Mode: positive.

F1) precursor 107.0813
(79.048,25)
(91.051,5) [C2H7N2O2+ (loss of CH4)]
(92.059,7)
(107.081,100) [precursor]
-> C3H11N2O2+; most likely C3H10N2O2 as [M+H]+. No structure assigned. RT = 152 s.
Structure candidates for C3H10N2O2 [M+H]+, most likely first: amino(ethylamino)methanediol, CCNC(N)(O)O, p=0.26; 1-amino-1-aminooxypropan-1-ol, CCC(N)(O)ON, p=0.04; something else, p=0.70

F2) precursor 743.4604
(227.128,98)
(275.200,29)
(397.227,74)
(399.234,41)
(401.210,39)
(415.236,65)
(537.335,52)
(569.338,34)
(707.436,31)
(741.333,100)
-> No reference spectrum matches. No formula scored well. Precursor loses 2 H2O to 707.436. RT = 260 s

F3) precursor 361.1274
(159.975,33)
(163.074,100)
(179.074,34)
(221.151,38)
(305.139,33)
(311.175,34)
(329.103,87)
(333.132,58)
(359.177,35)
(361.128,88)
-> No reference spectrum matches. No formula scored well. Precursor loses CO to 333.132, CH4O to 329.103. RT = 192 s

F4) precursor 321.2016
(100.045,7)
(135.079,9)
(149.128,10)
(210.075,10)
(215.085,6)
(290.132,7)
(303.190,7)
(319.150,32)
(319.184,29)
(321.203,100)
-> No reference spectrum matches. No formula scored well. Precursor loses H2O to 303.190. RT = 222 s

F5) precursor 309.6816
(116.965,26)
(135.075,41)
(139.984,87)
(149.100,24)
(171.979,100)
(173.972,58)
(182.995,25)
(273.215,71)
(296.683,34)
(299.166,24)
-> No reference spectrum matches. No formula scored well. RT = 353 s

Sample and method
Source: Homo sapiens
Instrument: maXis
Material: skin
Clinical group: healthy
Title: DrugMetabolism
Tags: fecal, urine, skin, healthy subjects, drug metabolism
